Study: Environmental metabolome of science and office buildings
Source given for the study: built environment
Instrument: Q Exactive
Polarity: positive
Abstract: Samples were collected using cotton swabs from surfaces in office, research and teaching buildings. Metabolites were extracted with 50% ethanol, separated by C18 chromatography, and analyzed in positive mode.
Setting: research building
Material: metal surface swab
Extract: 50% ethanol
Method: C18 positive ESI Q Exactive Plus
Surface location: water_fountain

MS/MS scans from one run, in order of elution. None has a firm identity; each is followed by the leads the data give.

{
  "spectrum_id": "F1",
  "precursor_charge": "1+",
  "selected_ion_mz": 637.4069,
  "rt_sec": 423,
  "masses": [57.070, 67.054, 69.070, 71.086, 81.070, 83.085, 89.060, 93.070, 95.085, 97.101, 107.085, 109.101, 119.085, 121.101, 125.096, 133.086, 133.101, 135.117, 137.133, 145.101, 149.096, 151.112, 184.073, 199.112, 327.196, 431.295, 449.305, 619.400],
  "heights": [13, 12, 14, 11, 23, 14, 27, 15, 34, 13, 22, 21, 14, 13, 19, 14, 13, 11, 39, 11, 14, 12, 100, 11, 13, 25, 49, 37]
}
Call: Small ions: 151.112 C10H15O+, 149.096 C10H13O+, 145.101 C11H13+, 137.133 C10H17+, 135.117 C10H15+, 133.101 C10H13+, 133.086 C6H13O3+, 119.085 C9H11+, 109.101 C8H13+, 107.085 C8H11+, 97.101 C7H13+, 95.085 C7H11+, 93.070 C7H9+, 89.060 C4H9O2+, 83.085 C6H11+, 81.070 C6H9+, 71.086 C5H11+, 69.070 C5H9+, 67.054 C5H7+, 57.070 C4H9+. Possible markers: 89.060 (polyethylene glycol unit). No formula scored well. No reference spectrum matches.

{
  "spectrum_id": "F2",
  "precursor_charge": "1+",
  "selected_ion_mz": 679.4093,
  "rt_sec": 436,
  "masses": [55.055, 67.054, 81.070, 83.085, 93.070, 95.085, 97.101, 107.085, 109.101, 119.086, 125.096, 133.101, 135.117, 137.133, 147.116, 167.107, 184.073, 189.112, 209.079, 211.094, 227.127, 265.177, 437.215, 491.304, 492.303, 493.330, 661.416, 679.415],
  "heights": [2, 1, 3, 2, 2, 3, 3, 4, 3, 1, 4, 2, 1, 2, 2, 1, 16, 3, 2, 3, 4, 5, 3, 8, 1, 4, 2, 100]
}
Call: Small ions: 147.116 C11H15+, 137.133 C10H17+, 135.117 C10H15+, 133.101 C10H13+, 119.086 C9H11+, 109.101 C8H13+, 107.085 C8H11+, 97.101 C7H13+, 95.085 C7H11+, 93.070 C7H9+, 83.085 C6H11+, 81.070 C6H9+, 67.054 C5H7+, 55.055 C4H7+. No formula scored well. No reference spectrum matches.

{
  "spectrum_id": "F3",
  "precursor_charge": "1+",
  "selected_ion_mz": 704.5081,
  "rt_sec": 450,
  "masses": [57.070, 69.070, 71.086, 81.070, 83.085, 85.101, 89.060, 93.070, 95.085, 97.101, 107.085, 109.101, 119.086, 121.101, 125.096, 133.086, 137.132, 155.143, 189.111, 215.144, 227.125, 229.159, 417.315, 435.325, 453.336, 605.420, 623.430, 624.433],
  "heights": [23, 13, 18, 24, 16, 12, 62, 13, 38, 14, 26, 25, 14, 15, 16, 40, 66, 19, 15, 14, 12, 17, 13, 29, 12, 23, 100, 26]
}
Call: Small ions: 155.143 C10H19O+, 137.132 C10H17+, 133.086 C6H13O3+, 119.086 C9H11+, 109.101 C8H13+, 107.085 C8H11+, 97.101 C7H13+, 95.085 C7H11+, 93.070 C7H9+, 89.060 C4H9O2+, 85.101 C6H13+, 83.085 C6H11+, 81.070 C6H9+, 71.086 C5H11+, 69.070 C5H9+, 57.070 C4H9+. Possible markers: 133.086 (polyethylene glycol unit), 89.060 (polyethylene glycol unit). No formula scored well. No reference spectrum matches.

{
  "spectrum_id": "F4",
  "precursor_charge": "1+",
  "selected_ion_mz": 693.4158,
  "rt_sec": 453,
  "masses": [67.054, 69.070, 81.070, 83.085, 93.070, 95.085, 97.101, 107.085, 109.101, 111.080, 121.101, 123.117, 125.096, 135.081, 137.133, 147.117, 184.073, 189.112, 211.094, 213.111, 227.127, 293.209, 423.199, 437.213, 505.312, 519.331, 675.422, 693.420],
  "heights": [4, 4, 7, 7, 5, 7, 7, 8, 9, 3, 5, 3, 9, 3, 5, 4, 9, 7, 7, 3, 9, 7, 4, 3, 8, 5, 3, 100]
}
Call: Small ions: 147.117 C11H15+, 137.133 C10H17+, 135.081 C9H11O+, 123.117 C9H15+, 111.080 C7H11O+, 109.101 C8H13+, 107.085 C8H11+, 97.101 C7H13+, 95.085 C7H11+, 93.070 C7H9+, 83.085 C6H11+, 81.070 C6H9+, 69.070 C5H9+, 67.054 C5H7+. Formula candidates: C36H62NaO11+, score 0.13. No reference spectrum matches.

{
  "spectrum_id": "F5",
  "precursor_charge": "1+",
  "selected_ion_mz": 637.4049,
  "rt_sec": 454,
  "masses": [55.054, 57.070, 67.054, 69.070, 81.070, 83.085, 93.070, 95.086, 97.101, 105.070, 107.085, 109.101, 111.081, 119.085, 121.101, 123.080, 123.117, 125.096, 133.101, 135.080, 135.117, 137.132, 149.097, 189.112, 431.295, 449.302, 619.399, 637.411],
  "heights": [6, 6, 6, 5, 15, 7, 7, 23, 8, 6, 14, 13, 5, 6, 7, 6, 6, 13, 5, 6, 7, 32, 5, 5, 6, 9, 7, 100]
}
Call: Small ions: 137.132 C10H17+, 135.117 C10H15+, 135.080 C9H11O+, 133.101 C10H13+, 123.117 C9H15+, 123.080 C8H11O+, 119.085 C9H11+, 111.081 C7H11O+, 109.101 C8H13+, 107.085 C8H11+, 105.070 C8H9+, 97.101 C7H13+, 95.086 C7H11+, 93.070 C7H9+, 83.085 C6H11+, 81.070 C6H9+, 69.070 C5H9+, 67.054 C5H7+, 57.070 C4H9+, 55.054 C4H7+. Formula candidates: C34H57N2O9+, score 0.31. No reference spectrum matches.

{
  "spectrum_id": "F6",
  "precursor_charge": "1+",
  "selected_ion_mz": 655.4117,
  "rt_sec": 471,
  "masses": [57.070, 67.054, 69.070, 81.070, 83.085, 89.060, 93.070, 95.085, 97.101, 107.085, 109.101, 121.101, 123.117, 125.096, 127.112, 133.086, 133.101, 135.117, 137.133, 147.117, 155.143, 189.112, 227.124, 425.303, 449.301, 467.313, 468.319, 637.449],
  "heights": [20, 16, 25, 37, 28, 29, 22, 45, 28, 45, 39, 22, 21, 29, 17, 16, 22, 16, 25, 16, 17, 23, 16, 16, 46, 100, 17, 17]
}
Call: Small ions: 155.143 C10H19O+, 147.117 C11H15+, 137.133 C10H17+, 135.117 C10H15+, 133.101 C10H13+, 133.086 C6H13O3+, 127.112 C8H15O+, 123.117 C9H15+, 109.101 C8H13+, 107.085 C8H11+, 97.101 C7H13+, 95.085 C7H11+, 93.070 C7H9+, 89.060 C4H9O2+, 83.085 C6H11+, 81.070 C6H9+, 69.070 C5H9+, 67.054 C5H7+, 57.070 C4H9+. Possible markers: 133.086 (polyethylene glycol unit), 89.060 (polyethylene glycol unit). No formula scored well. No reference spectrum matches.

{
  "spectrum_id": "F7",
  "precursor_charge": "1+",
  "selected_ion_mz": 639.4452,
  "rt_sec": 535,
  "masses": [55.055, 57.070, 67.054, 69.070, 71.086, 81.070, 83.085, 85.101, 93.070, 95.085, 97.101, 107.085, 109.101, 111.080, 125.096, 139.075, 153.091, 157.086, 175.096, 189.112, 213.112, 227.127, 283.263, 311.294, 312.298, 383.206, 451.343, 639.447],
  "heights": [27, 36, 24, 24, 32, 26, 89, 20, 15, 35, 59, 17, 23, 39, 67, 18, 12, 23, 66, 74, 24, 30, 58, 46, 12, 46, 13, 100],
  "label": ["C4H7+", "C4H9+", "C5H7+", "C5H9+", "C5H11+", "C6H9+", "C6H11+", "C6H13+", "C7H9+", "C7H11+", "C7H13+", "C8H11+", "C8H13+", "C7H11O+", "", "C8H11O2+", "C9H13O2+", "C8H13O3+", "C8H15O4+", "C9H17O4+", "C11H17O4+", "C12H19O4+", "C18H35O2+", "C20H39O2+", "", "C20H31O7+", "C27H47O5+", "precursor"]
}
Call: Ion formula probably C36H63O9+.

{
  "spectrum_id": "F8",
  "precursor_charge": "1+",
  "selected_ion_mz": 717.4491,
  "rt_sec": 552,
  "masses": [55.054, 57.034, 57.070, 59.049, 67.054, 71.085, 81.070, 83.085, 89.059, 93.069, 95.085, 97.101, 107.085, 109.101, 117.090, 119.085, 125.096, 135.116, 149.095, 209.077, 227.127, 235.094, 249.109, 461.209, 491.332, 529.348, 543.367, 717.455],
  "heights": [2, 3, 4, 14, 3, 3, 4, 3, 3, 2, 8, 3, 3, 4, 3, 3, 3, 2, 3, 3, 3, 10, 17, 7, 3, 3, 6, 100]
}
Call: Small ions: 135.116 C10H15+, 119.085 C9H11+, 109.101 C8H13+, 107.085 C8H11+, 97.101 C7H13+, 95.085 C7H11+, 93.069 C7H9+, 89.059 C4H9O2+, 83.085 C6H11+, 81.070 C6H9+, 71.085 C5H11+, 67.054 C5H7+, 59.049 C3H7O+, 57.070 C4H9+, 57.034 C3H5O+, 55.054 C4H7+. No formula scored well. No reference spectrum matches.

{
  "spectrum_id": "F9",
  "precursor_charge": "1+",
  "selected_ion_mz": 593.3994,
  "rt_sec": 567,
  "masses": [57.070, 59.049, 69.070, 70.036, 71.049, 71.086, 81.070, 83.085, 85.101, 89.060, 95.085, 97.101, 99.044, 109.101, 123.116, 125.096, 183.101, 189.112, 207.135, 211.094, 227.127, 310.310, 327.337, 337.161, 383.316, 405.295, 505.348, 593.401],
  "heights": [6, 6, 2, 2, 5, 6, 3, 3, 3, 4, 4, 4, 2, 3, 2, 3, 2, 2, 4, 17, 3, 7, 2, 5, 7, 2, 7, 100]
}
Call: Small ions: 123.116 C9H15+, 109.101 C8H13+, 99.044 C5H7O2+, 97.101 C7H13+, 95.085 C7H11+, 89.060 C4H9O2+, 85.101 C6H13+, 83.085 C6H11+, 81.070 C6H9+, 71.086 C5H11+, 71.049 C4H7O+, 69.070 C5H9+, 59.049 C3H7O+, 57.070 C4H9+. Possible markers: 89.060 (polyethylene glycol unit). No formula scored well. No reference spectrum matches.

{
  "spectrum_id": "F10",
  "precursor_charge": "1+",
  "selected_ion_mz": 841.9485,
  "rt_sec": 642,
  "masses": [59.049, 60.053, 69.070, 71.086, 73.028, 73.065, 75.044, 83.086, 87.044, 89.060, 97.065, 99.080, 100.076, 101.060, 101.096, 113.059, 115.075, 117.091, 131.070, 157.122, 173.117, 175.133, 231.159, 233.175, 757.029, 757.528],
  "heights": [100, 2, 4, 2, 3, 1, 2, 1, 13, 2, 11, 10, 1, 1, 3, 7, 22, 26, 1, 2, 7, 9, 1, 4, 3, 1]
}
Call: Small ions: 173.117 C9H17O3+, 117.091 C6H13O2+, 115.075 C6H11O2+, 113.059 C6H9O2+, 99.080 C6H11O+, 97.065 C6H9O+, 87.044 C4H7O2+, 59.049 C3H7O+. No formula scored well. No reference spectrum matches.
